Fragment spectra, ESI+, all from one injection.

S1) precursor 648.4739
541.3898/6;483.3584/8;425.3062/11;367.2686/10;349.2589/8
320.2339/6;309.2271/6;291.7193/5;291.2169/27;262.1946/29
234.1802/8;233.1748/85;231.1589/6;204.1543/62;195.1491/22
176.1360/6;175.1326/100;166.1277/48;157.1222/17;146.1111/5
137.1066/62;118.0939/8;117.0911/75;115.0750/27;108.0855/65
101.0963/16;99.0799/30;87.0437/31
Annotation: Small ions: 157.1222 C9H17O2+, 137.1066 C8H13N2+, 117.0911 C6H13O2+, 115.0750 C6H11O2+, 101.0963 C6H13O+, 99.0799 C6H11O+, 87.0437 C4H7O2+. No formula scored well. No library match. Eluted at 7.7 min.

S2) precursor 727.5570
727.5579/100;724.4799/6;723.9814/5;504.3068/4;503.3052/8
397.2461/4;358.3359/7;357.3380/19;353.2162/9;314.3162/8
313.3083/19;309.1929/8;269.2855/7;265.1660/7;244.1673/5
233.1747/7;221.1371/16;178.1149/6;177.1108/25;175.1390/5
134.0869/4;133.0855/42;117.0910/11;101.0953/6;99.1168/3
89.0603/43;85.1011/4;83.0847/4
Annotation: C38H79O12+; most likely C38H78O12 as [M+H]+. No structure assigned. Likely class: Organooxygen compounds. Estimated probability 0.78. Eluted at 7.7 min.
Candidates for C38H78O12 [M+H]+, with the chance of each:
- CCCCCCCCCCCCCCCCOCCOCCOCCOCCOCCOCCOCCOCCOCCOCCOCCO, p=0.38
- not listed, p=0.62
Fragment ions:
- 727.5579 C38H79O12+ (precursor)
- 503.3052 C22H47O12+
- 353.2162 C16H33O8+
- 233.1747 C12H25O4+
- 221.1371 C10H21O5+
- 177.1108 C8H17O4+
- 133.0855 C6H13O3+
- 117.0910 C6H13O2+
- 101.0953 C6H13O+
- 99.1168 C7H15+
- 89.0603 C4H9O2+
- 85.1011 C6H13+
- 83.0847 C6H11+

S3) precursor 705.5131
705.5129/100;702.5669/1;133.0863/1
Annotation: Tentative composition C36H74NaO11+. Another ion of the same compound would help confirm this. Eluted at 7.7 min.

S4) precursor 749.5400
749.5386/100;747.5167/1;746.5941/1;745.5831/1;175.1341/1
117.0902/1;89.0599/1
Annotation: Tentative composition C38H78NaO12+. Another ion of the same compound would help confirm this. Eluted at 7.7 min.

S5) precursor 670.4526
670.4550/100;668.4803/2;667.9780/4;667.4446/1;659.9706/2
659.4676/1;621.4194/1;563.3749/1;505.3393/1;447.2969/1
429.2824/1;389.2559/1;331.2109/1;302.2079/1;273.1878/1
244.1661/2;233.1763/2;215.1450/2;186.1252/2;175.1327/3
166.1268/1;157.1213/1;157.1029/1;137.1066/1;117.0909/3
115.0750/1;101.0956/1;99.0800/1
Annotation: Small ions: 137.1066 C8H13N2+, 117.0909 C6H13O2+, 115.0750 C6H11O2+, 101.0956 C6H13O+, 99.0800 C6H11O+. No formula scored well. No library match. Eluted at 7.7 min.

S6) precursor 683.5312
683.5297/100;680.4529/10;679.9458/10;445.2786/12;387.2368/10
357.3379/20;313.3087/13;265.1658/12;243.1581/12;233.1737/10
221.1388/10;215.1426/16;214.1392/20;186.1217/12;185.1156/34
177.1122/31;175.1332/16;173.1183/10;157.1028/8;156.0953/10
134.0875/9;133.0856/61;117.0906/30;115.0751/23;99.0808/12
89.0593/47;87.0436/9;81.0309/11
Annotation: Tentative composition C36H75O11+. Estimated probability 0.66. Eluted at 7.7 min.
Candidates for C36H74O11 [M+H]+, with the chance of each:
- CCCCCCCCCCCCCCCCOCCOCCOCCOCCOCCOCCOCCOCCOCCOCCO, p=0.43
- not listed, p=0.57
Fragment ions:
- 683.5297 C36H75O11+ (precursor)
- 313.3087 C20H41O2+
- 243.1581 C13H23O4+
- 233.1737 C12H25O4+
- 215.1426 C15H19O+
- 177.1122 C8H17O4+
- 175.1332 C9H19O3+
- 133.0856 C6H13O3+
- 117.0906 C6H13O2+
- 115.0751 C6H11O2+
- 99.0808 C6H11O+
- 89.0593 C4H9O2+
- 87.0436 C4H7O2+

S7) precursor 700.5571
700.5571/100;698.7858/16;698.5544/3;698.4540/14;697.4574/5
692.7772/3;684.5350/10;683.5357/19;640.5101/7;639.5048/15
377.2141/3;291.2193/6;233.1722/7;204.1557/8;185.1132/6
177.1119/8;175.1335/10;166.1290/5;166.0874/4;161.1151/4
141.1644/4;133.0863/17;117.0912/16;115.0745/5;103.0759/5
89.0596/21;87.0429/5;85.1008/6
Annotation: Tentative composition C36H78NO11+. Eluted at 7.7 min.

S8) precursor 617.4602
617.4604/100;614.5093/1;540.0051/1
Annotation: The ion is C32H66NaO9+. Another ion of the same compound would help confirm this. Eluted at 7.7 min.

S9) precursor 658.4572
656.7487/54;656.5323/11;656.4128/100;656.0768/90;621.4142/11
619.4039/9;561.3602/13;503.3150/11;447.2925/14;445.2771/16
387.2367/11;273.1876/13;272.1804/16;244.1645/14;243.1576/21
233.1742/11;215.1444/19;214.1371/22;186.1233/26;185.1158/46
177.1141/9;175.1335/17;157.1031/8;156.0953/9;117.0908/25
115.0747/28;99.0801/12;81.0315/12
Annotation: Small ions: 117.0908 C6H13O2+, 115.0747 C6H11O2+, 99.0801 C6H11O+. No formula scored well. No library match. Eluted at 7.7 min.

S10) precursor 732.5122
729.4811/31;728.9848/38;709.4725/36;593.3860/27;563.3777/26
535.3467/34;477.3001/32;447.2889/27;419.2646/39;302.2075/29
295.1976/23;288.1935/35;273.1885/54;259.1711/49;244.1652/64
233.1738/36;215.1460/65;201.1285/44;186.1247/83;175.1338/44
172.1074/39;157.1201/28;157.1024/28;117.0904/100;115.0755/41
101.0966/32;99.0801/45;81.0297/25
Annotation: Small ions: 172.1074 C7H14N3O2+, 117.0904 C6H13O2+, 115.0755 C6H11O2+, 99.0801 C6H11O+. No formula scored well. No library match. Eluted at 7.7 min.

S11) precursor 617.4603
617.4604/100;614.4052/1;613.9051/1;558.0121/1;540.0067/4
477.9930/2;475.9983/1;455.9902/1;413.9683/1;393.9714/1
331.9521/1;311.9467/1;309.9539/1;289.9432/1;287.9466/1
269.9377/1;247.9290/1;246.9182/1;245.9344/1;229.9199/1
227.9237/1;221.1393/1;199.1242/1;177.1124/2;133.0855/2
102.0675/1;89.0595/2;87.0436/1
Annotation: The ion is C32H66NaO9+. Another ion of the same compound would help confirm this. Eluted at 7.7 min.

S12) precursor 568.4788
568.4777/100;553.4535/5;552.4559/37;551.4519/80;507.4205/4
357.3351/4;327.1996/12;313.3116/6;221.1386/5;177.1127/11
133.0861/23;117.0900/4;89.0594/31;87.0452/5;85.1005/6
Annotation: Tentatively CCCCCCCCCCCCCCCCOCCOCCOCCOCCOCCOCCOCCO or a related isomer (C30H62O8, [M+NH4]+). Likely class: Organooxygen compounds. Estimated probability 0.65. Eluted at 7.7 min.
Candidates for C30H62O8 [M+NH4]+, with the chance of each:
- CCCCCCCCCCCCCCCCOCCOCCOCCOCCOCCOCCOCCO, p=0.65
- not listed, p=0.35
Fragment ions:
- 568.4777 C30H66NO8+ (precursor)
- 551.4519 C30H63O8+ (NH3 lost)
- 327.1996 C14H31O8+
- 117.0900 C6H13O2+
- 85.1005 C6H13+

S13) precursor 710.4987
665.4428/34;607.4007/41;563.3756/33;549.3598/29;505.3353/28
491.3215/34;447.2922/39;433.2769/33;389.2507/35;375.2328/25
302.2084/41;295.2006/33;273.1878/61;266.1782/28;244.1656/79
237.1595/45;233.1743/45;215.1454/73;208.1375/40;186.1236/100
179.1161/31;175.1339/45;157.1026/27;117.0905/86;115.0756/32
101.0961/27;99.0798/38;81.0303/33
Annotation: Small ions: 117.0905 C6H13O2+, 101.0961 C6H13O+, 99.0798 C6H11O+. No formula scored well. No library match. Eluted at 7.8 min.

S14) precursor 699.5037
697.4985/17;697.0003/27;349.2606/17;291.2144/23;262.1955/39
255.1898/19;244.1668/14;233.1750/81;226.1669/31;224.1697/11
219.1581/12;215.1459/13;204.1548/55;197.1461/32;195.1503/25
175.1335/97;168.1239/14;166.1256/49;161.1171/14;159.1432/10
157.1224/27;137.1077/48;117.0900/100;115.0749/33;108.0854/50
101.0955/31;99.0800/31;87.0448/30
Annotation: Small ions: 168.1239 C7H14N5+, 161.1171 C8H17O3+, 157.1224 C9H17O2+, 115.0749 C6H11O2+, 101.0955 C6H13O+, 99.0800 C6H11O+. No formula scored well. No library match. Eluted at 7.8 min.

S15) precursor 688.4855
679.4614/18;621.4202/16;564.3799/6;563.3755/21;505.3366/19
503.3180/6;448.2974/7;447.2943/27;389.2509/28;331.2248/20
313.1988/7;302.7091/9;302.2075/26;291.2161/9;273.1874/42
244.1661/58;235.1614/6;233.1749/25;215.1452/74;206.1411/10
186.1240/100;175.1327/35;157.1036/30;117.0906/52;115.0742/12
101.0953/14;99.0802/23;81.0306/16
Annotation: Small ions: 117.0906 C6H13O2+, 99.0802 C6H11O+. No formula scored well. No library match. Eluted at 7.8 min.

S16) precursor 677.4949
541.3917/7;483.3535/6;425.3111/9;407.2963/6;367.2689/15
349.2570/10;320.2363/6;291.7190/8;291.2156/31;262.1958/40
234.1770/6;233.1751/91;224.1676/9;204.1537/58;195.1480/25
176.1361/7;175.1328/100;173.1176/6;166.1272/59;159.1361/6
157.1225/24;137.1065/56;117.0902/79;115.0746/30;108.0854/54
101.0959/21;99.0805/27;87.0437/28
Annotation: Small ions: 137.1065 C8H13N2+, 115.0746 C6H11O2+, 101.0959 C6H13O+, 99.0805 C6H11O+, 87.0437 C4H7O2+. No formula scored well. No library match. Eluted at 7.8 min.

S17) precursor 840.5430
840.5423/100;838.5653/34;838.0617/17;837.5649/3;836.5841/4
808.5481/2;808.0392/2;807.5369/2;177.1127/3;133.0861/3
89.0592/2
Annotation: Small ions: 133.0861 C6H13O3+, 89.0592 C4H9O2+. No formula scored well. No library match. Eluted at 7.8 min.

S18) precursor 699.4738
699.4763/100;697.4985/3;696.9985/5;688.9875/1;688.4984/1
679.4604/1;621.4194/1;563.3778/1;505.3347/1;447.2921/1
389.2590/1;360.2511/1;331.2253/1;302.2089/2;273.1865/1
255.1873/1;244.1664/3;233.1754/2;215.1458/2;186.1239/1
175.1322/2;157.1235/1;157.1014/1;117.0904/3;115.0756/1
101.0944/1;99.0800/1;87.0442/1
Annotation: Small ions: 117.0904 C6H13O2+, 99.0800 C6H11O+, 87.0442 C4H7O2+. No formula scored well. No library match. Eluted at 7.9 min.

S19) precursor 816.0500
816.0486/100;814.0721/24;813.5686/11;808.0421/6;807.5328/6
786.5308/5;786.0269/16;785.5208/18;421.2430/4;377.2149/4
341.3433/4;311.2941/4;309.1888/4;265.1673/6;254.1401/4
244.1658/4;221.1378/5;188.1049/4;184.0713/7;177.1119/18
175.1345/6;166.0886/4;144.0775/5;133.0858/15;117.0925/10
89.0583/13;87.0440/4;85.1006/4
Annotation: Small ions: 133.0858 C6H13O3+, 87.0440 C4H7O2+, 85.1006 C6H13+. No formula scored well. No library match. Eluted at 7.9 min.
